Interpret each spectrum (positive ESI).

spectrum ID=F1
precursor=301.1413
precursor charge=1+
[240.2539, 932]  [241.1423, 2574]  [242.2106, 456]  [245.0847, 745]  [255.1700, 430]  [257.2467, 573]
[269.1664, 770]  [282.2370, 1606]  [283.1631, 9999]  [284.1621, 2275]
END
Tentative composition C16H22NaO4+. Another ion of the same compound would help confirm this. Elutes at 160 s.

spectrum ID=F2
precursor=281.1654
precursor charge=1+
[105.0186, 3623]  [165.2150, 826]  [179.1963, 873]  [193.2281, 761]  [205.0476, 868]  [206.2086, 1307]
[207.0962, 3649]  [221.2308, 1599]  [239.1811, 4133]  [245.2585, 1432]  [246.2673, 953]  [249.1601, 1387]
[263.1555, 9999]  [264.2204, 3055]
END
Neutral losses: H2O to 263.1555. Elutes at 163 s.

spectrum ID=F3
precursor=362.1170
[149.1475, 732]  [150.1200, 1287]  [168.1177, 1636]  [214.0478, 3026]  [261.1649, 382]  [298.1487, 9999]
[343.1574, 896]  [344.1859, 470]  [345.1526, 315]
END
Composition C17H20N3O4S+; not identified further. A better scan would help confirm this. Elutes at 176 s.

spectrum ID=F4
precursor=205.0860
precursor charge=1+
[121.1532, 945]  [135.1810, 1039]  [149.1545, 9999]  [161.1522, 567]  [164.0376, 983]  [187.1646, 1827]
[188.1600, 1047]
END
Tentative composition C12H13O3+. A better scan would help confirm this. Much of the strong signal is not assigned to this ion. Elutes at 177 s.

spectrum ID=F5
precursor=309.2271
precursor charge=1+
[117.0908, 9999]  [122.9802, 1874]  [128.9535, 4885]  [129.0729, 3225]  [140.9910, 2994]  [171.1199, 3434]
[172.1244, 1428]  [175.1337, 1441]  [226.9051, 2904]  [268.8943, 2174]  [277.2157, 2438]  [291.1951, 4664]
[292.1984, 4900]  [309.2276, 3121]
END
Tentative composition C15H33O6+. A better scan would help confirm this. Elutes at 177 s.

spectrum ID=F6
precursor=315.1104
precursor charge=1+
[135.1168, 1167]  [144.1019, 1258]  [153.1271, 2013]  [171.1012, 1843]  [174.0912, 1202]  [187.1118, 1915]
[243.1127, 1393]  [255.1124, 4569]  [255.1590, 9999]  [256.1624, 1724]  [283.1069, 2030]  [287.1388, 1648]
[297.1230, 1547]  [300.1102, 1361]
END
Neutral losses: C2H8NO4P to 174.0912. Fragments with one fitting formula: 153.1271 C10H17O+, 144.1019 C7H14NO2+, 135.1168 C10H15+. Elutes at 179 s.

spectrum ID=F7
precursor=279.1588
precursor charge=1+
[149.0232, 9999] [C8H5O3+]
END
C16H23O4+; most likely C16H22O4 as [M+H]+. No structure assigned. Class: Benzene and substituted derivatives. (p = 0.92). Elutes at 180 s.
Chance of each structure for C16H22O4 [M+H]+: Dibutyl phthalate, CCCCOC(=O)c1ccccc1C(=O)OCCCC (30%); Diisobutyl phthalate, CC(C)COC(=O)c1ccccc1C(=O)OCC(C)C (8%); MEHP, CCCCC(CC)COC(=O)c1ccccc1C(=O)O (5%); Octyl hydrogen phthalate, CCCCCCCCOC(=O)c1ccccc1C(=O)O (5%); not listed (52%)

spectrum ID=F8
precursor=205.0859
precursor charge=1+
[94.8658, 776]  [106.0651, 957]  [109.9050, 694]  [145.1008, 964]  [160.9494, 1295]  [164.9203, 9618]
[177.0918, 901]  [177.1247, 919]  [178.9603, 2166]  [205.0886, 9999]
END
Fragments with one fitting formula: 145.1008 C11H13+. Elutes at 186 s.

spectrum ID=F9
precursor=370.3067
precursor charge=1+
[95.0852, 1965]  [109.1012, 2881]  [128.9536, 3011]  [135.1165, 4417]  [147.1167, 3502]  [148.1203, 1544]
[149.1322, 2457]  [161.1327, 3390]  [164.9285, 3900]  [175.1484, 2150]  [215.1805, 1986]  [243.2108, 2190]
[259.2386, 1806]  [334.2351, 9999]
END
Fragments with one fitting formula: 161.1327 C12H17+, 149.1322 C11H17+, 147.1167 C11H15+, 135.1165 C10H15+, 109.1012 C8H13+, 95.0852 C7H11+. Elutes at 195 s.

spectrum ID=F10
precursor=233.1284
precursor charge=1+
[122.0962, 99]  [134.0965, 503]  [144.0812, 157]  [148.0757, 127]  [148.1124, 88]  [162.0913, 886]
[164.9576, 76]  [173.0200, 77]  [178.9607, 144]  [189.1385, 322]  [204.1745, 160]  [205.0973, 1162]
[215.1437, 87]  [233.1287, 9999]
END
Candidate ion formulas, none certain: C13H17N2O2+ 0.72. If right, neutral C13H16N2O2, [M+H]+. If C13H17N2O2+: assigned ions: 205.0973 C11H13N2O2+, 189.1385 C12H17N2+, 162.0913 C10H12NO+, 148.1124 C10H14N+, 148.0757 C9H10NO+, 144.0812 C10H10N+, 134.0965 C9H12N+, 122.0962 C8H12N+. Neutral losses: C2H4 to 205.0973, CO2 to 189.1385. Elutes at 207 s.

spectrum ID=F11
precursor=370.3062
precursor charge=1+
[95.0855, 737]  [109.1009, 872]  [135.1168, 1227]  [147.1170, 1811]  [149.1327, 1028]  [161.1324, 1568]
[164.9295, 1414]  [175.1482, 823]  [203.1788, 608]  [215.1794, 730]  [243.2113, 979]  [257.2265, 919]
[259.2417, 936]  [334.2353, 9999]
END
Fragments with one fitting formula: 161.1324 C12H17+, 149.1327 C11H17+, 147.1170 C11H15+, 135.1168 C10H15+, 109.1009 C8H13+, 95.0855 C7H11+. Elutes at 213 s.

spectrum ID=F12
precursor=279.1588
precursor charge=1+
[149.0232, 9999] [C8H5O3+]
END
C16H23O4+; most likely C16H22O4 as [M+H]+. No structure assigned. Class: Benzene and substituted derivatives. (p = 0.99). Elutes at 216 s.
Chance of each structure for C16H22O4 [M+H]+: Dibutyl phthalate, CCCCOC(=O)c1ccccc1C(=O)OCCCC (30%); Diisobutyl phthalate, CC(C)COC(=O)c1ccccc1C(=O)OCC(C)C (7%); MEHP, CCCCC(CC)COC(=O)c1ccccc1C(=O)O (5%); not listed (58%)

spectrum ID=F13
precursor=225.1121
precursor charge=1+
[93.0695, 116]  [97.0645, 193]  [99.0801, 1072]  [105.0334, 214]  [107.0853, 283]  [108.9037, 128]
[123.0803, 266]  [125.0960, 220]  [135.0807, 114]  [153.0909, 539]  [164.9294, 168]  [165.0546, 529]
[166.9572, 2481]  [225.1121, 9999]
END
Fragments with one fitting formula: 125.0960 C8H13O+, 123.0803 C8H11O+, 107.0853 C8H11+. Elutes at 217 s.

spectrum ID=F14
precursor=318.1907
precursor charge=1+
[113.0596, 9999] [C6H9O2+]  [164.9308, 1563]  [194.0299, 944]  [287.8762, 964]  [300.2309, 1398]
END
Tentative composition C15H28NO6+. A better scan would help confirm this. (p = 0.70). Elutes at 220 s.

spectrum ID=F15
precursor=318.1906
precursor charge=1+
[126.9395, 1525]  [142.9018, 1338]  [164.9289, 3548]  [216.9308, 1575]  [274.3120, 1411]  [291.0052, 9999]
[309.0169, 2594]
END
Tentative composition C15H28NO6+. A better scan would help confirm this. Elutes at 231 s.

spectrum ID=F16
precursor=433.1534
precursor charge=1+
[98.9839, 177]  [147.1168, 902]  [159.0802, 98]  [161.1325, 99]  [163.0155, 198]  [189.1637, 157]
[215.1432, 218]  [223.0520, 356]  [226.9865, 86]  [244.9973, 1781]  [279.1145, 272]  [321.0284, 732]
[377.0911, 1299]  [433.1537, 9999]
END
Candidate ion formulas, none certain: C19H31O7P2+ 0.38. Neutral losses: C4H8 to 377.0911. Fragments with one fitting formula: 161.1325 C12H17+, 147.1168 C11H15+. Elutes at 236 s.

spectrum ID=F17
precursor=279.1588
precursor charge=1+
[95.0852, 304]  [149.0234, 9999] [C8H5O3+]  [261.2211, 314]
END
C16H23O4+; most likely C16H22O4 as [M+H]+. No structure assigned. Class: Benzene and substituted derivatives. (p = 0.99). Elutes at 238 s.
Chance of each structure for C16H22O4 [M+H]+: Dibutyl phthalate, CCCCOC(=O)c1ccccc1C(=O)OCCCC (30%); Diisobutyl phthalate, CC(C)COC(=O)c1ccccc1C(=O)OCC(C)C (7%); MEHP, CCCCC(CC)COC(=O)c1ccccc1C(=O)O (5%); not listed (58%)

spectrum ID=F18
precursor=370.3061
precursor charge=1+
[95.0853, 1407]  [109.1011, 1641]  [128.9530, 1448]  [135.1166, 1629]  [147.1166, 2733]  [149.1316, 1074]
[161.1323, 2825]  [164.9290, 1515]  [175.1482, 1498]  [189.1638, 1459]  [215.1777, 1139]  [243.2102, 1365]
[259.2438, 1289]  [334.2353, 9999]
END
Fragments with one fitting formula: 161.1323 C12H17+, 147.1166 C11H15+, 135.1166 C10H15+, 109.1011 C8H13+, 95.0853 C7H11+. Elutes at 241 s.

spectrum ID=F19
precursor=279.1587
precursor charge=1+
[95.0852, 421] [C7H11+]  [109.1011, 328]  [149.0233, 9999] [C8H5O3+]  [261.2207, 528]  [262.2249, 676]
END
C16H23O4+; most likely C16H22O4 as [M+H]+. No structure assigned. Class: Benzene and substituted derivatives. (p = 0.98). Elutes at 248 s.
Chance of each structure for C16H22O4 [M+H]+: Dibutyl phthalate, CCCCOC(=O)c1ccccc1C(=O)OCCCC (30%); Diisobutyl phthalate, CC(C)COC(=O)c1ccccc1C(=O)OCC(C)C (7%); MEHP, CCCCC(CC)COC(=O)c1ccccc1C(=O)O (5%); not listed (58%)

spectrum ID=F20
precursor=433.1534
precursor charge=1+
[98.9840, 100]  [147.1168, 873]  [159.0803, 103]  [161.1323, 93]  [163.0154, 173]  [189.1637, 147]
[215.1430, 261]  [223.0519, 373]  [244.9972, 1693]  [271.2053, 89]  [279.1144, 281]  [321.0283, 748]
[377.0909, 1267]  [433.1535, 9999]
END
Candidate ion formulas, none certain: C19H31O7P2+ 0.38. Neutral losses: C4H8 to 377.0909. Fragments with one fitting formula: 161.1323 C12H17+, 147.1168 C11H15+. Elutes at 249 s.

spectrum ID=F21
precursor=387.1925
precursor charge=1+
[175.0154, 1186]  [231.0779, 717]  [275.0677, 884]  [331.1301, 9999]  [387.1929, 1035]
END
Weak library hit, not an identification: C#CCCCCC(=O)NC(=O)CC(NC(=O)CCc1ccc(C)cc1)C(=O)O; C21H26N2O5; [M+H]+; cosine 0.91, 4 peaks. Candidate ion formulas, none certain: C19H32O6P+ 0.48. Neutral losses: C4H8 to 331.1301. Elutes at 257 s.

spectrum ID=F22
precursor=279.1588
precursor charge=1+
[95.0854, 397]  [109.1008, 477] [C8H13+]  [149.0234, 9999] [C8H5O3+]  [244.2143, 543]  [261.2211, 940]  [262.2250, 1156]
END
C16H23O4+; most likely C16H22O4 as [M+H]+. No structure assigned. Class: Benzene and substituted derivatives. (p = 0.95). Elutes at 259 s.
Chance of each structure for C16H22O4 [M+H]+: Dibutyl phthalate, CCCCOC(=O)c1ccccc1C(=O)OCCCC (30%); Diisobutyl phthalate, CC(C)COC(=O)c1ccccc1C(=O)OCC(C)C (7%); MEHP, CCCCC(CC)COC(=O)c1ccccc1C(=O)O (5%); not listed (58%)

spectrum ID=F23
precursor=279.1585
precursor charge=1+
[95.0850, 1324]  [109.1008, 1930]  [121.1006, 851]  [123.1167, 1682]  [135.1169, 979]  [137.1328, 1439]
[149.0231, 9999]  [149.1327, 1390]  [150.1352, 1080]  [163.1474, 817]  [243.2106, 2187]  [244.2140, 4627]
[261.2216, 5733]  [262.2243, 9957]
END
C16H23O4+; most likely C16H22O4 as [M+H]+. No structure assigned. Elutes at 269 s.

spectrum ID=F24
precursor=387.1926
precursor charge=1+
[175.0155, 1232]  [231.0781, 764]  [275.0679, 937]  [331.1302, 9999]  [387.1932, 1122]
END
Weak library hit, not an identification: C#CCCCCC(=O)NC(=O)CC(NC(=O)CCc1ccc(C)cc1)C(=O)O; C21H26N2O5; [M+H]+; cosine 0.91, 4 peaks. Candidate ion formulas, none certain: C19H32O6P+ 0.44. Neutral losses: C4H8 to 331.1302. Elutes at 273 s.

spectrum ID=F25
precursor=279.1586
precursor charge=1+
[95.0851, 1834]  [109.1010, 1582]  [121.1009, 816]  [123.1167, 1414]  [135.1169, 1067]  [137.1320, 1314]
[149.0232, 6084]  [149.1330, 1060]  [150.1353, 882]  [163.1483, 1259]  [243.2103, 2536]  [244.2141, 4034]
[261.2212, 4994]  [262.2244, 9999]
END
C16H23O4+; most likely C16H22O4 as [M+H]+. No structure assigned. Elutes at 279 s.

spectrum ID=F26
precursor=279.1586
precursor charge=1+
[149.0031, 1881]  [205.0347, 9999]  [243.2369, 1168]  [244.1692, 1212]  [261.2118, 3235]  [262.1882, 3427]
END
Composition C16H23O4+; not identified further. A better scan would help confirm this. Much of the strong signal is not assigned to this ion. Elutes at 279 s.

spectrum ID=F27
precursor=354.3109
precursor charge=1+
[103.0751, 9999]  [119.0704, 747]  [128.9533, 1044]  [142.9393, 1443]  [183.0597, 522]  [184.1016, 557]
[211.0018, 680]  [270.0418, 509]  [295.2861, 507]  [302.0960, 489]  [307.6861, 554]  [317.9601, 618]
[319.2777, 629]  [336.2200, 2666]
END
Reads as siloxane background ion. A better scan would help confirm this. (p = 0.93). Elutes at 280 s.

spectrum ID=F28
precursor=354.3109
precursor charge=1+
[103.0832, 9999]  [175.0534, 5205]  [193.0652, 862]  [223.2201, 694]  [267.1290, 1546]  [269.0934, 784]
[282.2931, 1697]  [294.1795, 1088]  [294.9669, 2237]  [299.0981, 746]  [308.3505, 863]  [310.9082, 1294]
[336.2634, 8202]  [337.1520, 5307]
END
Reads as siloxane background ion. A better scan would help confirm this. (p = 0.93). Elutes at 281 s.

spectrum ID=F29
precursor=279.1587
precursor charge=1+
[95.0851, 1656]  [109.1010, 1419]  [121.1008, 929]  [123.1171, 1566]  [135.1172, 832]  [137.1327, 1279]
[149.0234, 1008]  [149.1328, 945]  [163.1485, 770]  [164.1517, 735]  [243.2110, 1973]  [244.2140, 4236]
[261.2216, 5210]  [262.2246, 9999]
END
C16H23O4+; most likely C16H22O4 as [M+H]+. No structure assigned. Elutes at 288 s.

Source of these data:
Sample origin: Homo sapiens
This injection: extract: modified Folch chloroform/methanol; material: plasma; method: LC-MS positive mode, Orbitrap Velos, CSH column
Title: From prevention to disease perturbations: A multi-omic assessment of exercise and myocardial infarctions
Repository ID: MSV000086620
